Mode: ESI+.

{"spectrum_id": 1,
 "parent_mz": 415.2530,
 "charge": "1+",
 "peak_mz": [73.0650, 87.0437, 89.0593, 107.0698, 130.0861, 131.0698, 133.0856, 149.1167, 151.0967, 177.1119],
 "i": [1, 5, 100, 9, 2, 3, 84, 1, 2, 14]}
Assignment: [M+H]+ of C18H38O10; best candidate, uncertain: Nonaethylene glycol, OCCOCCOCCOCCOCCOCCOCCOCCOCCO. Likely class: Organooxygen compounds. Estimated probability 0.59. It comes off at 3.5 min.
Candidates for C18H38O10 [M+H]+, with the chance of each: Nonaethylene glycol, OCCOCCOCCOCCOCCOCCOCCOCCOCCO (59%); something else (41%)
Peaks: 177.1119: C8H17O4+; 133.0856: C6H13O3+; 107.0698: C4H11O3+; 89.0593: C4H9O2+; 87.0437: C4H7O2+

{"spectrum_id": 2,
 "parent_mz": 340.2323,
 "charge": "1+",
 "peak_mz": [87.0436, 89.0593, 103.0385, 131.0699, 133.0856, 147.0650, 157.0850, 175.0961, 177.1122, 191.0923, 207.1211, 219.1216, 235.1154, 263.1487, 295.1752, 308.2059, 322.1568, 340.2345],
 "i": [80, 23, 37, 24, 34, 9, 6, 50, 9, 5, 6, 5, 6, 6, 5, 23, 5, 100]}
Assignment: Ranked ion formulas (unconfirmed): C15H34NO7+ (score 0.54, explains 81%). Under C15H34NO7+: fragment formulas: 308.2059 C14H30NO6+, 295.1752 C13H27O7+, 263.1487 C12H23O6+, 177.1122 C8H17O4+, 175.0961 C8H15O4+, 157.0850 C8H13O3+, 147.0650 C6H11O4+, 133.0856 C6H13O3+, 131.0699 C6H11O3+, 103.0385 C4H7O3+, 89.0593 C4H9O2+, 87.0436 C4H7O2+. Precursor loses CH4O to 308.2059. It comes off at 3.6 min.

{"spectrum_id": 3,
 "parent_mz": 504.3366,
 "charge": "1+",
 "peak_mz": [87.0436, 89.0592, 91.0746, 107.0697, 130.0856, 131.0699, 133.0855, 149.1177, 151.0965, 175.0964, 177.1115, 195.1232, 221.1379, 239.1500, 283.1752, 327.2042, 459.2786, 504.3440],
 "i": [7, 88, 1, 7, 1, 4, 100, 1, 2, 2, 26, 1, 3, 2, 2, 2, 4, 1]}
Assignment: [M+NH4]+ of C22H46O11; best candidate, uncertain: CCOCCOCCOCCOCCOCCOCCOCCOCCOCCOCCO. Likely class: Organooxygen compounds. Estimated probability 0.64. It comes off at 3.6 min.
Candidates for C22H46O11 [M+NH4]+, with the chance of each: CCOCCOCCOCCOCCOCCOCCOCCOCCOCCOCCO (64%); OCCOCCOCCOCCOCCCCOCCOCCOCCOCCOCCO (3%); something else (33%)
Peaks: 459.2786: C20H43O11+ (loss of C2H7N); 177.1115: C8H17O4+; 133.0855: C6H13O3+; 107.0697: C4H11O3+; 89.0592: C4H9O2+; 87.0436: C4H7O2+

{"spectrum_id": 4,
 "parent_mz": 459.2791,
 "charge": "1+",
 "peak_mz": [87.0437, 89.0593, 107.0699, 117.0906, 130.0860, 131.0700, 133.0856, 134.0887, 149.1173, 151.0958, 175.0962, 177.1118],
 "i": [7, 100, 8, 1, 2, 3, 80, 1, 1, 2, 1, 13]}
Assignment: [M+H]+ of C20H42O11, probably decaethylene glycol, OCCOCCOCCOCCOCCOCCOCCOCCOCCOCCO. Likely class: Organooxygen compounds. Estimated probability 0.72. It comes off at 3.7 min.
Candidates for C20H42O11 [M+H]+, with the chance of each: decaethylene glycol, OCCOCCOCCOCCOCCOCCOCCOCCOCCOCCO (72%); something else (28%)
Peaks: 177.1118: C8H17O4+ (*CCOCCOCCOCCO); 133.0856: C6H13O3+ (*CCOCCOCCO); 107.0699: C4H11O3+ (*OCCOCCO); 89.0593: C4H9O2+ (*CCOCCO); 87.0437: C4H7O2+

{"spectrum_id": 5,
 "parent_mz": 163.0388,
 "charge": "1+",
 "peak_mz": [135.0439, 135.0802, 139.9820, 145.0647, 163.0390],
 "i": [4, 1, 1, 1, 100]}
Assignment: Likely formula C9H6O3 ([M+H]+, ion C9H7O3+). Estimated probability 0.80. It comes off at 3.9 min.
Peaks: 163.0390: precursor; 135.0439: C8H7O2+ (loss of CO)

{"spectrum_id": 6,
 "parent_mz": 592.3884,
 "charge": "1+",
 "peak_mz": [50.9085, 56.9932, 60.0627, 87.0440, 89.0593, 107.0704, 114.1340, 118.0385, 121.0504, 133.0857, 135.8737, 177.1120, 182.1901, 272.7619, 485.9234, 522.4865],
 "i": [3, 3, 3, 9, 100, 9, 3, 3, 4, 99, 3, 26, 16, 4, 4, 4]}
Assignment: Likely formula C26H54O13 ([M+NH4]+, ion C26H58NO13+). Likely class: Organooxygen compounds. Estimated probability 0.74. It comes off at 4.0 min.
Candidates for C26H54O13 [M+NH4]+, with the chance of each: CCOCCOCCOCCOCCOCCOCCOCCOCCOCCOCCOCCOCCO (30%); OCCOCCOCCOCCOCCOCCCCOCCOCCOCCOCCOCCOCCO (5%); something else (65%)
Peaks: 182.1901: C12H24N+; 177.1120: C8H17O4+; 133.0857: C6H13O3+; 107.0704: C4H11O3+; 89.0593: C4H9O2+; 87.0440: C4H7O2+

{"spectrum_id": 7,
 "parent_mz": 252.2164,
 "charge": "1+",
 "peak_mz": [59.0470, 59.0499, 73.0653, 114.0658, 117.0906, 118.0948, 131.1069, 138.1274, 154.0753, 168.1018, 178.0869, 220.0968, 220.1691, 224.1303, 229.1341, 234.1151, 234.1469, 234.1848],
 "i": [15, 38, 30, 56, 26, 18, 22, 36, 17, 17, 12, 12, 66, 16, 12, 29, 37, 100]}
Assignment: Tentative composition C12H30NO4+. This scan alone may not settle the call. It comes off at 4.1 min.

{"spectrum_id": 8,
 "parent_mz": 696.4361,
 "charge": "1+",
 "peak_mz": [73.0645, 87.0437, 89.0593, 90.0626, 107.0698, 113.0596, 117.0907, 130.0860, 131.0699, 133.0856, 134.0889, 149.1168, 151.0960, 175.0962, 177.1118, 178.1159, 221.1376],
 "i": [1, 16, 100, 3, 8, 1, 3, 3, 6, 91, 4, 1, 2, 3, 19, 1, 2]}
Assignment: [M+NH4]+ of C30H62O16, probably HO-PEG15-OH, OCCOCCOCCOCCOCCOCCOCCOCCOCCOCCOCCOCCOCCOCCOCCO. Likely class: Organooxygen compounds. Estimated probability 0.89. It comes off at 4.4 min.
Candidates for C30H62O16 [M+NH4]+, with the chance of each: HO-PEG15-OH, OCCOCCOCCOCCOCCOCCOCCOCCOCCOCCOCCOCCOCCOCCOCCO (89%); something else (11%)
Peaks: 177.1118: C8H17O4+ (*CCOCCOCCOCCO); 133.0856: C6H13O3+ (*CCOCCOCCO); 131.0699: C6H11O3+; 107.0698: C4H11O3+ (*OCCOCCO); 89.0593: C4H9O2+ (*CCOCCO); 87.0437: C4H7O2+

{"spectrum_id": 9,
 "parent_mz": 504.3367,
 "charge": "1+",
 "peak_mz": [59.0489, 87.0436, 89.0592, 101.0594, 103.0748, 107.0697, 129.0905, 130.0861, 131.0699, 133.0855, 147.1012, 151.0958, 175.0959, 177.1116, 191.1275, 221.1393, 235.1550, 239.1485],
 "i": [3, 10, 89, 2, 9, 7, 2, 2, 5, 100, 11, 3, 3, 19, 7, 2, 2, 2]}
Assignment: [M+NH4]+ of C22H46O11; best candidate, uncertain: CCOCCOCCOCCOCCOCCOCCOCCOCCOCCOCCO. Likely class: Organooxygen compounds. Estimated probability 0.62. It comes off at 4.4 min.
Candidates for C22H46O11 [M+NH4]+, with the chance of each: CCOCCOCCOCCOCCOCCOCCOCCOCCOCCOCCO (62%); OCCOCCOCCOCCOCCCCOCCOCCOCCOCCOCCO (3%); something else (35%)
Peaks: 191.1275: C9H19O4+; 177.1116: C8H17O4+; 147.1012: C7H15O3+; 133.0855: C6H13O3+; 131.0699: C6H11O3+; 107.0697: C4H11O3+; 103.0748: C5H11O2+; 89.0592: C4H9O2+; 87.0436: C4H7O2+

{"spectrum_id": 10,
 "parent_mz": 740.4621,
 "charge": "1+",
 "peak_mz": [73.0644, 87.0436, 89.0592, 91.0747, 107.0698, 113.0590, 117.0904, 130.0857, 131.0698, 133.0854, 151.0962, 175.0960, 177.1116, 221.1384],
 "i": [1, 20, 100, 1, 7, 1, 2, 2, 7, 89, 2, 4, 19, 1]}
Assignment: [M+NH4]+ of C32H66O17, probably HO-PEG16-OH, OCCOCCOCCOCCOCCOCCOCCOCCOCCOCCOCCOCCOCCOCCOCCOCCO. Likely class: Organooxygen compounds. Estimated probability 0.84. It comes off at 4.5 min.
Candidates for C32H66O17 [M+NH4]+, with the chance of each: HO-PEG16-OH, OCCOCCOCCOCCOCCOCCOCCOCCOCCOCCOCCOCCOCCOCCOCCOCCO (84%); something else (16%)
Peaks: 177.1116: C8H17O4+ (*CCOCCOCCOCCO); 133.0854: C6H13O3+ (*CCOCCOCCO); 131.0698: C6H11O3+; 107.0698: C4H11O3+ (*OCCOCCO); 89.0592: C4H9O2+ (*CCOCCO); 87.0436: C4H7O2+

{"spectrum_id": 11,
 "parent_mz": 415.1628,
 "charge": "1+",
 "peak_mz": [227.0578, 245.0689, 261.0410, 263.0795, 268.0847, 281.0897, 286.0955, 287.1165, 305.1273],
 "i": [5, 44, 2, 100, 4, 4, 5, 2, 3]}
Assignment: Likely metal adduct ion. Estimated probability 0.54. It comes off at 4.6 min.

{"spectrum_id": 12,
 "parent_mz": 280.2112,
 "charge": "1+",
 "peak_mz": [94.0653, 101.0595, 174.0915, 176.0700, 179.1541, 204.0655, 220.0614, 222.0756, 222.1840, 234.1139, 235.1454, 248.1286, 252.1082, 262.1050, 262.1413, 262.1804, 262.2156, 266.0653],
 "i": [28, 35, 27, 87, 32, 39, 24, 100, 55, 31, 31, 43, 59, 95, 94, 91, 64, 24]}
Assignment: Tentative composition C13H30NO5+. The call may need more than this one scan. It comes off at 4.6 min.

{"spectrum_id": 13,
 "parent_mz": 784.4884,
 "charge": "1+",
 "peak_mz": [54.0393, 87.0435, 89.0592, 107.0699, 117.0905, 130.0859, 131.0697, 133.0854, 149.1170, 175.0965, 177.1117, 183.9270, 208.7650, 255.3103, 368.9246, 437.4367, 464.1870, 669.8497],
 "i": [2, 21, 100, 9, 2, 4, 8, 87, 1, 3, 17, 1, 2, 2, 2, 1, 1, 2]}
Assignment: [M+NH4]+ of C34H70O18, probably HO-PEG17-OH, OCCOCCOCCOCCOCCOCCOCCOCCOCCOCCOCCOCCOCCOCCOCCOCCOCCO. Likely class: Organooxygen compounds. Estimated probability 0.87. It comes off at 4.7 min.
Candidates for C34H70O18 [M+NH4]+, with the chance of each: HO-PEG17-OH, OCCOCCOCCOCCOCCOCCOCCOCCOCCOCCOCCOCCOCCOCCOCCOCCOCCO (87%); something else (13%)
Peaks: 177.1117: C8H17O4+ (*CCOCCOCCOCCO); 133.0854: C6H13O3+ (*CCOCCOCCO); 131.0697: C6H11O3+; 107.0699: C4H11O3+ (*OCCOCCO); 89.0592: C4H9O2+ (*CCOCCO); 87.0435: C4H7O2+

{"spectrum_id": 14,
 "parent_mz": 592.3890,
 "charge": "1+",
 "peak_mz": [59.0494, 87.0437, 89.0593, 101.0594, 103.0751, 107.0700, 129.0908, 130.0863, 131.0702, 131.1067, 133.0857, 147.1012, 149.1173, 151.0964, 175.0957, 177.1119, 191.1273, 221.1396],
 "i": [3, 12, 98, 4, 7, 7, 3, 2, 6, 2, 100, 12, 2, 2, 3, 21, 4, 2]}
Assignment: Likely formula C26H54O13 ([M+NH4]+, ion C26H58NO13+). Likely class: Organooxygen compounds. Estimated probability 0.75. It comes off at 4.7 min.
Candidates for C26H54O13 [M+NH4]+, with the chance of each: CCOCCOCCOCCOCCOCCOCCOCCOCCOCCOCCOCCOCCO (43%); OCCOCCOCCOCCOCCOCCCCOCCOCCOCCOCCOCCOCCO (5%); something else (52%)
Peaks: 191.1273: C9H19O4+; 177.1119: C8H17O4+; 147.1012: C7H15O3+; 133.0857: C6H13O3+; 131.0702: C6H11O3+; 107.0700: C4H11O3+; 103.0751: C5H11O2+; 89.0593: C4H9O2+; 87.0437: C4H7O2+

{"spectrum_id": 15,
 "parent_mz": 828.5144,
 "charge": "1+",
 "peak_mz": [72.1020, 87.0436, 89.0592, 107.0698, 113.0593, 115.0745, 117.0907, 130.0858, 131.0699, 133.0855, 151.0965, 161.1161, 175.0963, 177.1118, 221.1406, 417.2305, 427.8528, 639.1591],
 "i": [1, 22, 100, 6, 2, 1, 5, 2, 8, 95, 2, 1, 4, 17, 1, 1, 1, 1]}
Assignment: [M+NH4]+ of C36H74O19, probably OCCOCCOCCOCCOCCOCCOCCOCCOCCOCCOCCOCCOCCOCCOCCOCCOCCOCCO. Likely class: Organooxygen compounds. Estimated probability 0.70. It comes off at 4.8 min.
Candidates for C36H74O19 [M+NH4]+, with the chance of each: OCCOCCOCCOCCOCCOCCOCCOCCOCCOCCOCCOCCOCCOCCOCCOCCOCCOCCO (70%); something else (30%)
Peaks: 177.1118: C8H17O4+ (*CCOCCOCCOCCO); 175.0963: C8H15O4+; 133.0855: C6H13O3+ (*CCOCCOCCO); 131.0699: C6H11O3+; 117.0907: C6H13O2+; 107.0698: C4H11O3+ (*OCCOCCO); 89.0592: C4H9O2+ (*CCOCCO); 87.0436: C4H7O2+

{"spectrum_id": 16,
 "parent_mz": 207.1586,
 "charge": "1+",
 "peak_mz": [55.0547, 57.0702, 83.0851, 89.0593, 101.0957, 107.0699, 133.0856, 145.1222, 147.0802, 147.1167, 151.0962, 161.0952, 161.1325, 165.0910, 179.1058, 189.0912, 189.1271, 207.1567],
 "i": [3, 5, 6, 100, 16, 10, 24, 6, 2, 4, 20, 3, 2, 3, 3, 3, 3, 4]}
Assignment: [M+H]+ of C10H22O4; best candidate, uncertain: Triethylene glycol monobutyl ether, CCCCOCCOCCOCCO. Likely class: Organooxygen compounds. Estimated probability 0.64. It comes off at 4.8 min.
Candidates for C10H22O4 [M+H]+, with the chance of each: Triethylene glycol monobutyl ether, CCCCOCCOCCOCCO (64%); something else (36%)
Peaks: 207.1567: precursor; 151.0962: C6H15O4+ (loss of C4H8); 145.1222: C8H17O2+ (loss of C2H6O2); 133.0856: C6H13O3+ (loss of C4H10O); 107.0699: C4H11O3+; 101.0957: C6H13O+; 89.0593: C4H9O2+; 83.0851: C6H11+; 57.0702: C4H9+

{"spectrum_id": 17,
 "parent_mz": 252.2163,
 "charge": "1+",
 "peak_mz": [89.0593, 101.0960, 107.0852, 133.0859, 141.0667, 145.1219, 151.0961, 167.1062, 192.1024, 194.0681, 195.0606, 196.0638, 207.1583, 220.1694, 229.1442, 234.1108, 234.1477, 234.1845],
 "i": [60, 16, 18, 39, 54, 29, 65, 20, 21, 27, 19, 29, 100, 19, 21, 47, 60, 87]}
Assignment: Likely formula C12H26O4 ([M+NH4]+, ion C12H30NO4+). It comes off at 4.8 min.

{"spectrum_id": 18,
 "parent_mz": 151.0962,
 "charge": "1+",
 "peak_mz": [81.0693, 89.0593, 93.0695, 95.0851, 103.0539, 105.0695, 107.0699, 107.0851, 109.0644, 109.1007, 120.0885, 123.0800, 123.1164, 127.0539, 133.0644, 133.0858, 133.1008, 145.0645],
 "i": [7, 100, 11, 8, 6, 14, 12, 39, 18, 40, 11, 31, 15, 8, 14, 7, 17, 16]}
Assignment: Ion formula C6H15O4+; adduct and structure open. Possibly formed in the source. It comes off at 4.8 min.

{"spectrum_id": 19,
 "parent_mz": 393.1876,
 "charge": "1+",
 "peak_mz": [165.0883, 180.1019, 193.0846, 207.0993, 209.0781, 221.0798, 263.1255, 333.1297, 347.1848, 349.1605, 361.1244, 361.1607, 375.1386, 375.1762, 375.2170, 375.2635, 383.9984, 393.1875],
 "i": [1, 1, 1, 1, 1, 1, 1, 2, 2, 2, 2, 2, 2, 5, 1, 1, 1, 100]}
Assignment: Tentative composition C19H30NaO7+. Estimated probability 0.84. It comes off at 5.4 min.
Peaks: 393.1875: precursor; 375.1762: C19H28NaO6+ (loss of H2O); 361.1607: C18H26NaO6+ (loss of CH4O); 349.1605: C17H26NaO6+ (loss of C2H4O); 333.1297: C16H22NaO6+ (loss of C3H8O); 263.1255: C13H20NaO4+; 221.0798: C12H13O4+; 209.0781: C9H14NaO4+; 207.0993: C10H16NaO3+; 193.0846: C11H13O3+; 165.0883: C8H14NaO2+

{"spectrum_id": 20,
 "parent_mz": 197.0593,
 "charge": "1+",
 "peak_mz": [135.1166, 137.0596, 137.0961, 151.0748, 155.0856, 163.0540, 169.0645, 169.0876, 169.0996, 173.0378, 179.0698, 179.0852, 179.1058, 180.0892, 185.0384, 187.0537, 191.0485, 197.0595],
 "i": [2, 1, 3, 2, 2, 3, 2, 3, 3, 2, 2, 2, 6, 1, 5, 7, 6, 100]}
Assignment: Tentative composition C13H9O2+. Possibly formed in the source. It comes off at 5.4 min.

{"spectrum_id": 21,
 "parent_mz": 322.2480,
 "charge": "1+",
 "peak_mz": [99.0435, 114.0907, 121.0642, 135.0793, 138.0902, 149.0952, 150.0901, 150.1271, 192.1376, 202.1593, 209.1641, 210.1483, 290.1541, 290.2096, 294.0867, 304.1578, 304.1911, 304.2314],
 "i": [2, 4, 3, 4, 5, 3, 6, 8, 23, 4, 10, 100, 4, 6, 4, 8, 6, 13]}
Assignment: Ranked ion formulas (unconfirmed): C18H32N3O2+ (score 0.47, explains 58%). Low-mass fragments fit 150.1271 C10H16N+. It comes off at 5.5 min.

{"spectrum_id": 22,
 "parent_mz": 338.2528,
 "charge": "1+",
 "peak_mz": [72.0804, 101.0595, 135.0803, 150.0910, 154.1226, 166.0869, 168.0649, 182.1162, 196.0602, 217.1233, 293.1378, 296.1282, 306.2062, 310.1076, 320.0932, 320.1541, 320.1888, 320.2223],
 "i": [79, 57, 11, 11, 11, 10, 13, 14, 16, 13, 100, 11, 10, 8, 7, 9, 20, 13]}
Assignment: Tentative composition C16H36NO6+. This ion alone may not settle the call. It comes off at 5.7 min.

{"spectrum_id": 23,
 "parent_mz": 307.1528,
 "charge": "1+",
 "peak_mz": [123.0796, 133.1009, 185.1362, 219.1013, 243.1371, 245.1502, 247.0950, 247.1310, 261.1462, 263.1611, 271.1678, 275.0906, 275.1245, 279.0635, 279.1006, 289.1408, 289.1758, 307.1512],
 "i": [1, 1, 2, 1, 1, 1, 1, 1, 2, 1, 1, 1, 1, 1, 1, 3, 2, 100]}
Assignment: Precursor loses CH2O2 to 261.1462, C2H4O2 to 247.1310, CH2O2 + H2O to 243.1371. Low-mass fragments fit 133.1009 C10H13+, 123.0796 C8H11O+. It comes off at 5.7 min.

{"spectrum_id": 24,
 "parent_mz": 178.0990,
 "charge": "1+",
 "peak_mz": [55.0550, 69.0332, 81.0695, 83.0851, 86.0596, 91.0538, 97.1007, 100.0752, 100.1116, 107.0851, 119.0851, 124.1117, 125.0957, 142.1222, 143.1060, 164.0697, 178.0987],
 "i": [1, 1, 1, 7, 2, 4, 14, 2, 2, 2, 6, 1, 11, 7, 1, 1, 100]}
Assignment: [M+H]+ of C8H16ClNO; best candidate, uncertain: 8-chlorooctanamide, NC(=O)CCCCCCCCl. Estimated probability 0.62. It comes off at 5.7 min.
Candidates for C8H16ClNO [M+H]+, with the chance of each: 8-chlorooctanamide, NC(=O)CCCCCCCCl (62%); something else (38%)
Peaks: 178.0987: precursor; 142.1222: C8H16NO+ (loss of HCl); 124.1117: C8H14N+ (loss of H3ClO); 100.1116: C6H14N+ (loss of C2H3ClO); 100.0752: C5H10NO+ (loss of C3H7Cl); 97.1007: C7H13+ (loss of CH4ClNO); 86.0596: C4H8NO+ (loss of C4H9Cl); 83.0851: C6H11+ (loss of C2H6ClNO); 81.0695: C6H9+ (loss of C2H8ClNO); 55.0550: C4H7+

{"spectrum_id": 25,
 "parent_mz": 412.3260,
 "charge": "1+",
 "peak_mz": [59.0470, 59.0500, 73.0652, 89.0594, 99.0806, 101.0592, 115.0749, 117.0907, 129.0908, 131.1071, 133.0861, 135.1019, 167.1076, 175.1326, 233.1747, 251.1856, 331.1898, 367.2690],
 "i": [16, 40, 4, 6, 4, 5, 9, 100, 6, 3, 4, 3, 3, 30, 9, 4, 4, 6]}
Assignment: Likely formula C20H42O7 ([M+NH4]+, ion C20H46NO7+). Likely class: Organooxygen compounds. Estimated probability 0.84. It comes off at 5.8 min.
Candidates for C20H42O7 [M+NH4]+, with the chance of each: CCOC(C)COC(C)COC(C)COC(C)COC(C)COC(C)CO (34%); CCOCC(C)OCC(C)OCC(C)OCC(C)OCC(C)OCC(C)O (25%); something else (41%)
Peaks: 367.2690: C18H39O7+ (loss of C2H7N); 175.1326: C9H19O3+; 133.0861: C6H13O3+; 129.0908: C7H13O2+; 117.0907: C6H13O2+; 115.0749: C6H11O2+; 101.0592: C5H9O2+; 89.0594: C4H9O2+; 59.0500: C3H7O+

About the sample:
Source given for the study: environmental samples
Instrument: LTQ Orbitrap Elite
Material: sea spray aerosol on filter
Project: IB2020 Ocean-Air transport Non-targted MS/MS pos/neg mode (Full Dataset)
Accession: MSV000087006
